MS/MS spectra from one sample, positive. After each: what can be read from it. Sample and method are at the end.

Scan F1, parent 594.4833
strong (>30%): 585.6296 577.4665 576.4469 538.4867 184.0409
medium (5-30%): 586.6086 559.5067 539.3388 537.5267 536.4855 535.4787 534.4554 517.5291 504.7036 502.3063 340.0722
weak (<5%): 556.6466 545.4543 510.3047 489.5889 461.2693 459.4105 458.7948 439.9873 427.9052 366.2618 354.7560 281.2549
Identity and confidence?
Composition C32H69NO6P+; not identified further. A better scan would help confirm this. RT 37.1 min.

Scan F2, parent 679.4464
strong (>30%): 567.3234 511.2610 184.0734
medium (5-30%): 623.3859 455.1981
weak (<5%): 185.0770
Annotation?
Neutral losses: C4H8 to 623.3859. Ranked ion formulas (unconfirmed): C44H59N2O4+ (score 0.08, explains 95%). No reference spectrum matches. RT 37.1 min.

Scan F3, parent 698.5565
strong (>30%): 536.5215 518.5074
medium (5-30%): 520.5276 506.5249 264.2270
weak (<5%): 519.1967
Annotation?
Ion C40H76NO8+, likely [M+H]+ of C40H75NO8; structure open. Likely class: Sphingolipids. A better scan would help confirm this. RT 37.4 min.
Peaks:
  536.5215 C38H66N+

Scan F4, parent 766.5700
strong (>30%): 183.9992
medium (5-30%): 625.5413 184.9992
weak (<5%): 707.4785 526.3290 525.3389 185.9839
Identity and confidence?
Ion formula probably C44H81NO7P+. A better scan would help confirm this. RT 37.4 min.

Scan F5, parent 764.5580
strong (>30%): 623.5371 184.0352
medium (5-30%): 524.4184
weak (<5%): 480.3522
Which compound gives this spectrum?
Ion formula probably C44H79NO7P+. RT 37.7 min.

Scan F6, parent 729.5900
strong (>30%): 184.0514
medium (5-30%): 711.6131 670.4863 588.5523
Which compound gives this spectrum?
Ion C41H82N2O6P+, likely [M+H]+ of C41H81N2O6P; structure open. A better scan would help confirm this. RT 38.1 min.

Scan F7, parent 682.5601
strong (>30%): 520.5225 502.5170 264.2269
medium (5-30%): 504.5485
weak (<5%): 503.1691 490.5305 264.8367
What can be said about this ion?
Likely inorganic or metal-containing ion. RT 38.4 min.

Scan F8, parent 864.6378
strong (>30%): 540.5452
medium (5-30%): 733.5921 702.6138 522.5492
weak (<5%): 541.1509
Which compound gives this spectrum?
Composition C46H90NO13+; not identified further. A better scan would help confirm this. RT 38.4 min.
Peaks:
  702.6138 C45H82O5+•

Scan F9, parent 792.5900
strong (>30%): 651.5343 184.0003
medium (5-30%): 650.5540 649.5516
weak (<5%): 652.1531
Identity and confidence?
Likely the lipid PC 38:4 (C46H84NO8P, [M+H-H2O]+). RT 38.6 min.
Peaks:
  184.0003 C3H7NO6P+
  649.5516 C37H78O6P+

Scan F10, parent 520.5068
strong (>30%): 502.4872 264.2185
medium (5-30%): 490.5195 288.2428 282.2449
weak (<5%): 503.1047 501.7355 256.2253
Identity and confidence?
Composition C34H66NO2+; not identified further. A better scan would help confirm this. Much of the strong signal is not assigned to this ion. RT 38.7 min.

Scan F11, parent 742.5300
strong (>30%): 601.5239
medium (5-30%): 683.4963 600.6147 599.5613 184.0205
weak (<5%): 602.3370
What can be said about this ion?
Ion formula probably C41H75NO8P+. The selected precursor is its M+2 isotope peak. RT 39.5 min.

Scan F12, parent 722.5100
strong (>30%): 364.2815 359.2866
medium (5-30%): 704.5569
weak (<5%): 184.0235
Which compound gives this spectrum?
Composition C41H73NO7P+; not identified further. A better scan would help confirm this. RT 39.6 min.

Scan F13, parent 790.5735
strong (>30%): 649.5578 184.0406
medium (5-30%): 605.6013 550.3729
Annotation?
Ion formula probably C46H81NO7P+. A better scan would help confirm this. RT 39.7 min.

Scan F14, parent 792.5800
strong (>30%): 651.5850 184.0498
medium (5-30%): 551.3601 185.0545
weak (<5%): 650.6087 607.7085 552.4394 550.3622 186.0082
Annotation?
Ion formula probably C46H81NO7P+. The selected precursor is its M+2 isotope peak. RT 39.7 min.

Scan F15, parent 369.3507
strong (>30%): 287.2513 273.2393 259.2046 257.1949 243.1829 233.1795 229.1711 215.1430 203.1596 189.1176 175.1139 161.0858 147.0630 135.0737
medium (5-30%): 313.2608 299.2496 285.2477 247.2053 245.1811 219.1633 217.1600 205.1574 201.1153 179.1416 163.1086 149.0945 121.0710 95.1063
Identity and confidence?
Composition C27H45+; not identified further. A better scan would help confirm this. Much of the strong signal is not assigned to this ion. RT 39.9 min.

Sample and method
Organism or sample type: Homo sapiens
Acquired on: LTQ Orbitrap Velos
Preparation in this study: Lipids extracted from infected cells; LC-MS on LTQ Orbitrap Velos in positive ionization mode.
This injection: method: lipidomics, positive ionization, LTQ Orbitrap Velos; time: 48 h post-infection; strain: 2B4; dose: MOI 5; material: cells; treatment: icSARS-CoV delta ORF6 mutant infection
Title: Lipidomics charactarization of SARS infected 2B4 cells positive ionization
